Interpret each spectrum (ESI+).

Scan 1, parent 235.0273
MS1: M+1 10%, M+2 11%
# +++ over 25%
101.0420 [C5H9S+] / 111.0232 / 112.0346 / 113.0416 [C6H9S+] / 129.0374 [C6H9OS+] / 137.0439 [C5H13S2+ loss of C4H2OS] / 157.9774
# ++ 5 to 25%
118.0601 / 129.0677 / 129.9853 / 129.9966 / 145.0157 [C6H9S2+ loss of C3H6OS] / 146.0246 / 160.0747 / 164.1117
Identity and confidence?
Ion C9H15OS3+, likely [M+H]+ of C9H14OS3; structure open. A better scan would help confirm this. Estimated probability 0.82. Retention 0.4 min. Collision energy 20.
Possible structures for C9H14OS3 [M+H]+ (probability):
- Ajoene, C=CCSSC=CC[S+]([O-])CC=C, p=37%
- 4-prop-2-enyl-3-prop-2-enylsulfinyldithiolane, C=CCC1CSSC1S(=O)CC=C, p=6%
- not listed, p=57%

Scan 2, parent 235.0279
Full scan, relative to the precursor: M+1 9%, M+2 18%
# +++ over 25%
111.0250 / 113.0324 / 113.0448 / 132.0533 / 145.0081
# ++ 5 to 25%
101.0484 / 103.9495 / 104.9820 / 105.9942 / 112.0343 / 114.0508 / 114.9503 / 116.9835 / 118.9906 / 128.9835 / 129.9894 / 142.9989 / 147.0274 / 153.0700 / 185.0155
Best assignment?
Best ion formula, uncertain: C9H15OS3+. A better scan would help confirm this. Much of the strong signal is not assigned to this ion. Retention 0.4 min. Collision energy 20.

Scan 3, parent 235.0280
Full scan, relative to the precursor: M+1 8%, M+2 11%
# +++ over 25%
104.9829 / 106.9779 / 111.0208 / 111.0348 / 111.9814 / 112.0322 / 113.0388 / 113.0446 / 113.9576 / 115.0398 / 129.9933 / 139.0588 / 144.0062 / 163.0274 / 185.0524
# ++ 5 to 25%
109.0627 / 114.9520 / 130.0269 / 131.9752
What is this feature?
Best ion formula, uncertain: C9H15OS3+. A better scan would help confirm this. Retention 0.4 min. Collision energy 20.

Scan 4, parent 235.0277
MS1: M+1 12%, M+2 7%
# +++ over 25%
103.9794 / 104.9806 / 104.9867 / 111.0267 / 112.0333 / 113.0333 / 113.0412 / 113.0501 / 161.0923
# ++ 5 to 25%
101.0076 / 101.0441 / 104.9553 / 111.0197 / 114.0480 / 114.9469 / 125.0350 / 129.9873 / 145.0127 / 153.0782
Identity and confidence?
Best ion formula, uncertain: C9H15OS3+. A better scan would help confirm this. Much of the strong signal is not assigned to this ion. Retention 0.4 min. Collision energy 20.

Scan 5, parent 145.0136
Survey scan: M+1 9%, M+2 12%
# +++ over 25%
111.0279 [C6H7S+ loss of H2S]
# ++ 5 to 25%
111.0360 / 112.0323 / 112.0408 / 145.0106
Which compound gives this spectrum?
Best ion formula, uncertain: C6H9S2+. Estimated probability 0.66. Retention 0.4 min. Collision energy 20.

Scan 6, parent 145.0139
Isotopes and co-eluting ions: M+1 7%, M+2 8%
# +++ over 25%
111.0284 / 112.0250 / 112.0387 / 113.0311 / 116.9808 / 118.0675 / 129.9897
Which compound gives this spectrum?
Ion formula C6H9S2+; adduct and structure open. A better scan would help confirm this. Much of the strong signal is not assigned to this ion. Retention 0.4 min. Collision energy 20.

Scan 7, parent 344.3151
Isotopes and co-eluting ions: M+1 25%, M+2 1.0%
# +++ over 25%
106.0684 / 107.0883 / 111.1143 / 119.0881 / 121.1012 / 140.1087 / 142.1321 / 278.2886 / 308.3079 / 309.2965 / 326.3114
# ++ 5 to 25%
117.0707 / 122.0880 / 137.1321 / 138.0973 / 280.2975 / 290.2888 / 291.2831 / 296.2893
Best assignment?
Best ion formula, uncertain: C20H42NO3+. A better scan would help confirm this. Much of the strong signal is not assigned to this ion. Retention 1.6 min. Collision energy 20.

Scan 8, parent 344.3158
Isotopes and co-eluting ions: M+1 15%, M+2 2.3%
# +++ over 25%
122.1090 / 152.0420 / 155.0781 / 308.3046 / 326.3038 [C20H40NO2+ loss of H2O]
# ++ 5 to 25%
131.0515 / 264.2661 [C18H34N+ loss of C2H8O3] / 296.3034 / 344.3148 [precursor]
Annotation?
Best ion formula, uncertain: C20H42NO3+. Estimated probability 0.83. Retention 1.6 min. Collision energy 20.

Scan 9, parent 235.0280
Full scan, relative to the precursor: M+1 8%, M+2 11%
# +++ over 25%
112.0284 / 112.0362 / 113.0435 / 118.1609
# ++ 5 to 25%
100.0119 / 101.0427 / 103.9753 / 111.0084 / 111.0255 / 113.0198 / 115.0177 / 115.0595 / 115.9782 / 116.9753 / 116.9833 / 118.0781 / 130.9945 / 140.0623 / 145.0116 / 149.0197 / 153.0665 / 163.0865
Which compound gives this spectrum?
Best ion formula, uncertain: C9H15OS3+. A better scan would help confirm this. Much of the strong signal is not assigned to this ion. Retention 0.4 min. Collision energy 20.

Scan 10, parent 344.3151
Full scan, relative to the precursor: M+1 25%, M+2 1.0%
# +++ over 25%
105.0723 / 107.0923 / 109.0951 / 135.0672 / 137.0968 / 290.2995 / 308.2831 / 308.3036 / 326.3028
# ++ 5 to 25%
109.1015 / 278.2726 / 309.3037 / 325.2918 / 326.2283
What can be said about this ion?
Ion formula C20H42NO3+; adduct and structure open. A better scan would help confirm this. Much of the strong signal is not assigned to this ion. Retention 1.6 min. Collision energy 20.

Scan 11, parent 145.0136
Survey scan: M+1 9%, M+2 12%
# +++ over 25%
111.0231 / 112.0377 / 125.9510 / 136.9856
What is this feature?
Best ion formula, uncertain: C6H9S2+. A better scan would help confirm this. Much of the strong signal is not assigned to this ion. Retention 0.4 min. Collision energy 20.

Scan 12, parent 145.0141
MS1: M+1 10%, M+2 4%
# +++ over 25%
111.0265 [C6H7S+ loss of H2S]
# ++ 5 to 25%
112.0291 / 113.0426 [C6H9S+ loss of S] / 114.0276 / 145.0120
Annotation?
Best ion formula, uncertain: C6H9S2+. Estimated probability 0.85. Retention 0.4 min. Collision energy 20.
Possible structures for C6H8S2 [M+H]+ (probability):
- 3-ethenyl-3,6-dihydrodithiine, C=CC1C=CCSS1, p=17%
- 1-thiophen-2-ylethanethiol, CC(S)c1cccs1, p=4%
- 3-ethenyl-3,4-dihydrodithiine, C=CC1CC=CSS1, p=4%
- not listed, p=75%

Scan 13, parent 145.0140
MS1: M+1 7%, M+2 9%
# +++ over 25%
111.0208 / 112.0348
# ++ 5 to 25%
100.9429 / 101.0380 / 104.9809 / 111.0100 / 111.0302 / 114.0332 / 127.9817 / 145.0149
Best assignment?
Ion C6H9S2+, likely [M+H]+ of C6H8S2; structure open. A better scan would help confirm this. Estimated probability 0.84. Retention 0.4 min. Collision energy 20.
Possible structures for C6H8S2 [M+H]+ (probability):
- cyclohexane-1,4-dithione, S=C1CCC(=S)CC1, p=9%
- 2,4-dimethylthiophene-3-thiol, Cc1csc(C)c1S, p=9%
- not listed, p=82%

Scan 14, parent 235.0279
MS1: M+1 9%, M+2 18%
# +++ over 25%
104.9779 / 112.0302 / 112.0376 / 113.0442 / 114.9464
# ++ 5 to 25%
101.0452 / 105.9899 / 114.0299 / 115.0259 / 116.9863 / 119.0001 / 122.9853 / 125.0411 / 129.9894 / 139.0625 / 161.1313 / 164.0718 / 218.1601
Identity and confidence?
Best ion formula, uncertain: C9H15OS3+. A better scan would help confirm this. Much of the strong signal is not assigned to this ion. Retention 0.4 min. Collision energy 20.

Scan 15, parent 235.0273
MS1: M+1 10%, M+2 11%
# +++ over 25%
101.0415 [C5H9S+] / 111.0247 / 113.0418 [C6H9S+] / 122.9865
# ++ 5 to 25%
100.0355 / 102.9702 / 111.0470 / 112.0279 / 114.0305 / 114.9542 / 115.0239 / 115.0398 / 116.9815 [C4H5S2+] / 119.0748 / 120.0883 / 131.0527 [C6H11OS+] / 142.9982 [C6H7S2+ loss of C3H8OS] / 145.0129 [C6H9S2+ loss of C3H6OS] / 168.0091 / 188.0914
Best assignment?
Ion C9H15OS3+, likely [M+H]+ of C9H14OS3; structure open. A better scan would help confirm this. Estimated probability 0.82. Retention 0.4 min. Collision energy 20.
Possible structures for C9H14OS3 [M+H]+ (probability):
- Ajoene, C=CCSSC=CC[S+]([O-])CC=C, p=37%
- 4-prop-2-enyl-3-prop-2-enylsulfinyldithiolane, C=CCC1CSSC1S(=O)CC=C, p=6%
- not listed, p=57%

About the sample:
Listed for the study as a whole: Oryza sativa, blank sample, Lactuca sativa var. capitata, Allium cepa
Acquired on: Waters Xevo G2 Q-Tof
Sample: tissue: bulb; organism: Allium cepa
Project: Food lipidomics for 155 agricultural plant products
